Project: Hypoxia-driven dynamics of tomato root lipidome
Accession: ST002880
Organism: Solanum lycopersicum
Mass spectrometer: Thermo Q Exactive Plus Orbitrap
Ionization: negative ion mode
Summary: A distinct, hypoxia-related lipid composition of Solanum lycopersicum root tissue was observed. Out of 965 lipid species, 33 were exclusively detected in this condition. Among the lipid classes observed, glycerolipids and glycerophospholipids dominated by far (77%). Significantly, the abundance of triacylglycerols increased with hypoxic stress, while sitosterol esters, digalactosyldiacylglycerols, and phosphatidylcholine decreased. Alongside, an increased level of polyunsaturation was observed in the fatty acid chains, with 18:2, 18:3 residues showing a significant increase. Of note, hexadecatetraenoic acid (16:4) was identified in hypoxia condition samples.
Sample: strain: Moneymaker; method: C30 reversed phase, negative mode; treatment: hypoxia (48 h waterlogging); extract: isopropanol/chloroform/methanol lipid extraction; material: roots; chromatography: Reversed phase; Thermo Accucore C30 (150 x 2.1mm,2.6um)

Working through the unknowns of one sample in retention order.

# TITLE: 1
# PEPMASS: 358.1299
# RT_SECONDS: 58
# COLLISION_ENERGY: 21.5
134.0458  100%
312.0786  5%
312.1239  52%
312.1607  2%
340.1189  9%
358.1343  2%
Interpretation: Tentative composition C19H20NO6-. This ion alone may not settle the call. (p = 0.90) The spectrum may be mixed.
Fragment ions: 134.0458 C4H8NO4- | 312.1239 C18H18NO4- | 340.1189 C19H18NO5-

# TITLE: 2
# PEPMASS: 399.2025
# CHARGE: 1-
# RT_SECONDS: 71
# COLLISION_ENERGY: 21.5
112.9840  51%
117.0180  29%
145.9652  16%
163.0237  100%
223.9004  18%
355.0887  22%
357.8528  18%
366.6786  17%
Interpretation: Tentative composition C20H31O8-. This ion alone may not settle the call.

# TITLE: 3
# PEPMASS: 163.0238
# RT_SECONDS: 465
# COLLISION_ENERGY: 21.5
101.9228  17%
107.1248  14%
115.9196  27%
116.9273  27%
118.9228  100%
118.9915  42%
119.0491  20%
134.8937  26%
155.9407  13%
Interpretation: Reads as inorganic or metal-containing ion. (p = 0.80)

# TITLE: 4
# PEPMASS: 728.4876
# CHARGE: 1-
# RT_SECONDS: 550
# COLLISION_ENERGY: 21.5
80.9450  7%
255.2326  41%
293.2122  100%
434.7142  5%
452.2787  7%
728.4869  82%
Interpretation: Ion C39H71NO9P-, likely [M-H]- of C39H72NO9P; structure open. Class: Glycerophospholipids. (p = 1.00).
Fragment ions: 255.2326 C16H31O2- | 293.2122 C18H29O3- | 452.2787 C21H43NO7P- | 728.4869 C39H71NO9P- precursor

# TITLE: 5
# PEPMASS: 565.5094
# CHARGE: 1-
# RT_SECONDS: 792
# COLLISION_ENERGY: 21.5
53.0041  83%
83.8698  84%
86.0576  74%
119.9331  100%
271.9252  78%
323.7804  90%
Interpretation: Reads as inorganic or metal-containing ion. (p = 0.65)

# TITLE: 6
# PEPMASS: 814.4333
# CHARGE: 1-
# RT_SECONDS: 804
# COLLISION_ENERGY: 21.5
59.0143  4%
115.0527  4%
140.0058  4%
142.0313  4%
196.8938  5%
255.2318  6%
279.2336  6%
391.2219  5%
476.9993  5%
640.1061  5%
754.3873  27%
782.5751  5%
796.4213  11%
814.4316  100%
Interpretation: Mass differences fit H2O to 796.4213.

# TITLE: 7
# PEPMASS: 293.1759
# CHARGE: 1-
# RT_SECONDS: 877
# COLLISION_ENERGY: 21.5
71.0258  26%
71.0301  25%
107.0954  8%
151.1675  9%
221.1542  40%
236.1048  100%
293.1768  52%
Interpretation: Ion C17H25O4-, likely [M-H]- of C17H26O4; structure open. (p = 0.81).
Fragment ions: 221.1542 C14H21O2- | 236.1048 C13H16O4-• | 293.1768 C17H25O4- precursor

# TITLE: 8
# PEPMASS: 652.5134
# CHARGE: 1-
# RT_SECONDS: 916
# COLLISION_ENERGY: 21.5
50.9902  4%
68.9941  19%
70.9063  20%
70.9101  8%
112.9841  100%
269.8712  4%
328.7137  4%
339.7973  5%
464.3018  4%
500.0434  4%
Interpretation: Reads as inorganic or metal-containing ion. (p = 0.80)
